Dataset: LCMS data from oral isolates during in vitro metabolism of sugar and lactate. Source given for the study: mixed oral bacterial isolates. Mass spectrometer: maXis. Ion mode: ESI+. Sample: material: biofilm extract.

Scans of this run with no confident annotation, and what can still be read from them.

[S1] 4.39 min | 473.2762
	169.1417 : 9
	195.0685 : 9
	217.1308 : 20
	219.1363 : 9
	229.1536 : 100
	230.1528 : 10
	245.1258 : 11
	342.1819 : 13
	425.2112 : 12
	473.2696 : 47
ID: Ion C25H37N4O5+, likely [M+H]+ of C25H36N4O5; structure open. Likely class: Polypeptides. A better scan would help confirm this. Estimated probability 0.89.
Peak formulas, by exact mass: 473.2696 C25H37N4O5+ (precursor) | 230.1528 C15H20NO+ | 229.1536 C11H21N2O3+ | 219.1363 C14H19O2+
Ranked candidates for C25H36N4O5 [M+H]+: CCC(C)C(NC(=O)C1CCCN1C(=O)C(Cc1ccccc1)NC(=O)C1CCCN1)C(=O)O (in silico): 0.15 | CC(C)CC(NC(=O)C1CCCN1C(=O)C(Cc1ccccc1)NC(=O)C1CCCN1)C(=O)O (in silico): 0.03 | other: 0.82

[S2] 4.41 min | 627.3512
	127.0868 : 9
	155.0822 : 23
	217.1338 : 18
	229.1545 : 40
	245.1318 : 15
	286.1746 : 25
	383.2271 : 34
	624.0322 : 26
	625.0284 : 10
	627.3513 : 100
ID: Tentative composition C32H47N6O7+. Estimated probability 0.65.
Peak formulas, by exact mass: 627.3513 C32H47N6O7+ (precursor) | 245.1318 C19H17+ | 229.1545 C11H21N2O3+ | 217.1338 C13H17N2O+ | 155.0822 C7H11N2O2+ | 127.0868 C6H11N2O+
Ranked candidates for C32H46N6O7 [M+H]+: Isoleucine, L-prolyl-phenylalanyl-prolylglycyl-prolyl-, CCC(C)C(NC(=O)C1CCCN1C(=O)CNC(=O)C1CCCN1C(=O)C(Cc1ccccc1)NC(=O)C1CCCN1)C(=O)O: 0.48 | other: 0.52

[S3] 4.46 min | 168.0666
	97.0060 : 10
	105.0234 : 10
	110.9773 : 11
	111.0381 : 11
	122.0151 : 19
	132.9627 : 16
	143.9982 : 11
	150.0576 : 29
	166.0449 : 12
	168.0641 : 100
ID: Ion C8H10NO3+, likely [M+H]+ of C8H9NO3; structure open.

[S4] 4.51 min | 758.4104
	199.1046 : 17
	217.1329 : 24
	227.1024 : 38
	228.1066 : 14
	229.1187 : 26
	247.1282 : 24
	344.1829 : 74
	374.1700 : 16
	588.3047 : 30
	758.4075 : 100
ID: Ion C37H56N7O10+, likely [M+H]+ of C37H55N7O10; structure open. A better scan would help confirm this. Estimated probability 0.80.
Peak formulas, by exact mass: 758.4075 C37H56N7O10+ (precursor) | 217.1329 C13H17N2O+ | 199.1046 C4H15N4O5+
Ranked candidates for C37H55N7O10 [M+H]+: CC(NC(=O)C(N)C(C)C)C(=O)N1CCCC1C(=O)NC(Cc1ccccc1)C(=O)N1CCCC1C(=O)NC(CCC(=O)O)C(=O)NC(C(=O)O)C(C)C (in silico): 0.16 | other: 0.84

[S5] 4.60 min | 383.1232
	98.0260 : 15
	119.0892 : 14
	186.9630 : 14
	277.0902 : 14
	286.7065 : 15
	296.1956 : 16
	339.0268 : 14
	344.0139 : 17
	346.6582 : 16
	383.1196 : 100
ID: The ion is C18H20N2NaO6+. This ion alone may not settle the call.

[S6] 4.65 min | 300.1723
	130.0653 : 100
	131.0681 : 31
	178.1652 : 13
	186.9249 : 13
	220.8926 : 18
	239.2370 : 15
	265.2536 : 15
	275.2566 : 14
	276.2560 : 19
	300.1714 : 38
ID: Tentative composition C17H22N3O2+. Much of the strong signal is not assigned to this ion.

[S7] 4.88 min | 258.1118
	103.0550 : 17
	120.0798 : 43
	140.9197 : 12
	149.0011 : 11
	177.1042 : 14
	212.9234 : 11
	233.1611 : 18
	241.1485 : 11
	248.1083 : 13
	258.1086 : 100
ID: Tentative composition C15H16NO3+. A better scan would help confirm this.

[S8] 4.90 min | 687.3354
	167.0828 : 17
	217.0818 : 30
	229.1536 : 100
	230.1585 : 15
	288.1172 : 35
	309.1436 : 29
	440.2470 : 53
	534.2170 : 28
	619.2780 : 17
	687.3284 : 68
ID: No confident formula. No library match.

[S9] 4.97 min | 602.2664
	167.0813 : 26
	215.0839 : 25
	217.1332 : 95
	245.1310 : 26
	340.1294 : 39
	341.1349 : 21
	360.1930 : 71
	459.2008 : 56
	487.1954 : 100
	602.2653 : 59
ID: Ion C29H40N5O7S+, likely [M+H]+ of C29H39N5O7S; structure open. Likely class: Polypeptides. A better scan would help confirm this. Estimated probability 0.93.
Peak formulas, by exact mass: 602.2653 C29H40N5O7S+ (precursor) | 217.1332 C13H17N2O+ | 167.0813 C8H11N2O2+
Ranked candidates for C29H39N5O7S [M+H]+: CSCCC(NC(=O)C1CCC(=O)N1)C(=O)N1CCCC1C(=O)NC(Cc1ccccc1)C(=O)N1CCCC1C(=O)O (in silico): 0.19 | other: 0.81

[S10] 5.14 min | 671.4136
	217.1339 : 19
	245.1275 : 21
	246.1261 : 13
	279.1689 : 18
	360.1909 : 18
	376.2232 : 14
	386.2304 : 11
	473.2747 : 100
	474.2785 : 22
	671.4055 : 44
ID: Tentative composition C35H55N6O7+. Estimated probability 0.57.
Peak formulas, by exact mass: 671.4055 C35H55N6O7+ (precursor) | 245.1275 C14H17N2O2+ | 217.1339 C13H17N2O+
Ranked candidates for C35H54N6O7 [M+H]+: CC(C)CC(NC(=O)C(Cc1ccccc1)NC(=O)C1CCCN1C(=O)C1CCCN1C(=O)C(NC(=O)C(N)C(C)C)C(C)C)C(=O)O: 0.21 | other: 0.79

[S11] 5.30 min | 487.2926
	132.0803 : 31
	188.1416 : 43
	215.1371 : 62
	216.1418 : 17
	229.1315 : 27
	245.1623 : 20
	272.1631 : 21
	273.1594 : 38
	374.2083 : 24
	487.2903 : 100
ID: Ion C26H39N4O5+, likely [M+H]+ of C26H38N4O5; structure open. A better scan would help confirm this. Estimated probability 0.73.
Peak formulas, by exact mass: 487.2903 C26H39N4O5+ (precursor) | 273.1594 C16H21N2O2+ | 215.1371 C10H19N2O3+ | 188.1416 C13H18N+ | 132.0803 C9H10N+

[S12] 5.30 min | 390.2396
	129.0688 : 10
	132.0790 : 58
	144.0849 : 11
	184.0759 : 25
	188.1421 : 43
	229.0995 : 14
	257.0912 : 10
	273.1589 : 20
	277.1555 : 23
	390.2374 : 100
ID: Candidate ion formulas, none certain: C21H32N3O4+, score 0.09. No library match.

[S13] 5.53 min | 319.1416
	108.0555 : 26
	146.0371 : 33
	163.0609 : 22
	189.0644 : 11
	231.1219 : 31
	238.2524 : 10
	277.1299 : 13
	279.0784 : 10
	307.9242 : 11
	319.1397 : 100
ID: Losses from the precursor: C2H2O to 277.1299. No confident formula. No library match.

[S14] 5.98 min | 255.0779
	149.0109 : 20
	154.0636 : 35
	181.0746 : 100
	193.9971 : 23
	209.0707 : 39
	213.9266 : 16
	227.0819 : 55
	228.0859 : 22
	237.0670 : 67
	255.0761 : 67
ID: Ion C14H11N2O3+, likely [M+H]+ of C14H10N2O3; structure open. Estimated probability 0.84.
Peak formulas, by exact mass: 255.0761 C14H11N2O3+ (precursor) | 237.0670 C14H9N2O2+ | 227.0819 C13H11N2O2+ | 209.0707 C13H9N2O+ | 181.0746 C12H9N2+ | 154.0636 C11H8N+

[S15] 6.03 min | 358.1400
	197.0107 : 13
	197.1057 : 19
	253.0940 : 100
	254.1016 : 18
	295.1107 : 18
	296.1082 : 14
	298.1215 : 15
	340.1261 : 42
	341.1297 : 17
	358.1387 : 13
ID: Losses from the precursor: H2O to 340.1261. Candidate ion formulas, none certain: C19H18F2N3O2+, score 0.73. Top candidate: [M+H]+ of C19H17F2N3O2. Under C19H18F2N3O2+: fragment formulas: 340.1261 C19H16F2N3O+, 298.1215 C18H17FNO2+, 296.1082 C18H15FNO2+, 253.0940 C15H13N2O2+. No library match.

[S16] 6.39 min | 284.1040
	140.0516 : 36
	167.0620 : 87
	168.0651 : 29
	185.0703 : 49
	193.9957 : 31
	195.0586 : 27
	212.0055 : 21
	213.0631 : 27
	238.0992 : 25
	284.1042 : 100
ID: Ion C15H14N3O3+, likely [M+H]+ of C15H13N3O3; structure open.

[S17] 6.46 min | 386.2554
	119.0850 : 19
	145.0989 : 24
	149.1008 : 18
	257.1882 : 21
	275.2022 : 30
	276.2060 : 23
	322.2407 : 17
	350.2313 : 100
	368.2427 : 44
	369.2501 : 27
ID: Tentative composition C20H36NO6+. Estimated probability 0.84.
Peak formulas, by exact mass: 368.2427 C20H34NO5+ | 350.2313 C20H32NO4+ | 322.2407 C19H32NO3+ | 275.2022 C18H27O2+ | 257.1882 C18H25O+ | 119.0850 C9H11+

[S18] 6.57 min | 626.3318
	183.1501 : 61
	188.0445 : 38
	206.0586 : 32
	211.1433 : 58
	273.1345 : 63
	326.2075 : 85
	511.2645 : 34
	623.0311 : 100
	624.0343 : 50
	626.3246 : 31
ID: Ion C31H44N7O7+, likely [M+H]+ of C31H43N7O7; structure open. Estimated probability 0.94.
Peak formulas, by exact mass: 626.3246 C31H44N7O7+ (precursor) | 211.1433 C11H19N2O2+ | 206.0586 C14H8NO+ | 188.0445 C9H6N3O2+ | 183.1501 C10H19N2O+

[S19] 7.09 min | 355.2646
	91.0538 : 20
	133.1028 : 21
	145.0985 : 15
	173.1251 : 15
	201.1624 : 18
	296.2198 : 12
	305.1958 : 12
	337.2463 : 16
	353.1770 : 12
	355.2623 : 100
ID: Tentative composition C24H35O2+.

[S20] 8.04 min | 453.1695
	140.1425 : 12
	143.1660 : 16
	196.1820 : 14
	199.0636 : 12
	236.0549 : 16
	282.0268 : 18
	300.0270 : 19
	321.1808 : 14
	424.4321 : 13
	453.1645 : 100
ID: Tentative composition C24H30KO6+. This ion alone may not settle the call.

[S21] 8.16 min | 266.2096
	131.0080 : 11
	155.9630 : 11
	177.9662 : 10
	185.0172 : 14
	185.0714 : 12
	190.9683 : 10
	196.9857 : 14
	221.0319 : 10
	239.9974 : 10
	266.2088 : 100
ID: Tentative composition C14H29NNaO2+. This ion alone may not settle the call.

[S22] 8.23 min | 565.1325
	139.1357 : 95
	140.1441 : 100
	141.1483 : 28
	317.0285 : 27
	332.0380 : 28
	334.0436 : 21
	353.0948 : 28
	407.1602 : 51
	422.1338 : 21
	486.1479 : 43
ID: Low-mass fragments fit 140.1441 C9H18N+. Candidate ion formulas, none certain: C16H31N4O14P2+, score 0.09. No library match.

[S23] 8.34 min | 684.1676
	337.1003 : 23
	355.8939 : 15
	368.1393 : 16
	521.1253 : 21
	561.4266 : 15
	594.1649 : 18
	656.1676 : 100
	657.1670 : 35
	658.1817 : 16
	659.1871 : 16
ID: Losses from the precursor: CO to 656.1676. No confident formula. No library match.

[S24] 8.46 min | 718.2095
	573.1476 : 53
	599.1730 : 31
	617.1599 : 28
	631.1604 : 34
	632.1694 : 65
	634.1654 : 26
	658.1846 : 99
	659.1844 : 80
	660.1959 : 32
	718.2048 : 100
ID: Losses from the precursor: C2H4O2 to 658.1846. No confident formula. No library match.

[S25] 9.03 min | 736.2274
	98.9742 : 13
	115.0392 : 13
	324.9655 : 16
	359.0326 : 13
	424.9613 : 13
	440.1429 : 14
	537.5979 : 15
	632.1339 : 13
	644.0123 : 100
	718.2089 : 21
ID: Losses from the precursor: H2O to 718.2089. No confident formula. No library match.

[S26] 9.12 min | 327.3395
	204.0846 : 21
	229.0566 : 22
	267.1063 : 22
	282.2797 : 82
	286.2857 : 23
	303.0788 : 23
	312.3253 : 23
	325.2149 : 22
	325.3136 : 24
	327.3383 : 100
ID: Losses from the precursor: C2H7N to 282.2797. No confident formula. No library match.

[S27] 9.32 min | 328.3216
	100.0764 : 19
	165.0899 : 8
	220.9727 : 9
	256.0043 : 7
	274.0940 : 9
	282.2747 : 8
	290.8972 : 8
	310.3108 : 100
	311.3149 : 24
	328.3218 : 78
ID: Ion C20H42NO2+, likely [M+H]+ of C20H41NO2; structure open. Estimated probability 0.83.
Peak formulas, by exact mass: 328.3218 C20H42NO2+ (precursor) | 310.3108 C20H40NO+ | 100.0764 C5H10NO+

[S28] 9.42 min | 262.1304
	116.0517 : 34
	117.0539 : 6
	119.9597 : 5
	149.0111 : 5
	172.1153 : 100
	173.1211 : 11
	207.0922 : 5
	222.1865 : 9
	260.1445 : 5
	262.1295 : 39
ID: Tentative composition C12H24NOS2+. Estimated probability 0.51.
Peak formulas, by exact mass: 262.1295 C12H24NOS2+ (precursor) | 172.1153 C9H18NS+ | 116.0517 C5H10NS+

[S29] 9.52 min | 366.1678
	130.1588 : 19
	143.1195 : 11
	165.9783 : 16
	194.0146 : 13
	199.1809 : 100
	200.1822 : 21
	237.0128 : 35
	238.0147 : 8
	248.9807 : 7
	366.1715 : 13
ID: Low-mass fragments fit 130.1588 C8H20N+. Candidate ion formulas, none certain: C17H24N3O6+, score 0.09. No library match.

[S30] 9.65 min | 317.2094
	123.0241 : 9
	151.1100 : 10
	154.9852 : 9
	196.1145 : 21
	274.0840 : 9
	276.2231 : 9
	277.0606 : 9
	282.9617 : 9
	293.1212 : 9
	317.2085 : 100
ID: Tentative composition C18H30NaO3+. This ion alone may not settle the call.

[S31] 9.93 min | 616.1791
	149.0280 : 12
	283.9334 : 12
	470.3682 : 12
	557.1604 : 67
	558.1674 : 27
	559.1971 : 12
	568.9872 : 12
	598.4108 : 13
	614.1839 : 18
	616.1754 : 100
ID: No confident formula. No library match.

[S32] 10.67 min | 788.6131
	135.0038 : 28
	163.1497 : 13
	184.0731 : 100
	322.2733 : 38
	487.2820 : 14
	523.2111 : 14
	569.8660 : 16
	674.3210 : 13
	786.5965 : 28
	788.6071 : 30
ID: Tentative composition C44H87NO8P+. A better scan would help confirm this.

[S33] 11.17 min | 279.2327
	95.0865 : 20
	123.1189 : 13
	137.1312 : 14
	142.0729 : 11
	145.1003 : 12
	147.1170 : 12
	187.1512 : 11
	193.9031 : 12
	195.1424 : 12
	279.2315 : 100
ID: The ion is C18H31O2+.

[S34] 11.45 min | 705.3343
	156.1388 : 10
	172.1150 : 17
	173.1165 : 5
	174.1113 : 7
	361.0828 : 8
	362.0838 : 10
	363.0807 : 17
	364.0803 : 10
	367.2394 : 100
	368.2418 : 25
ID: No confident formula. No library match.
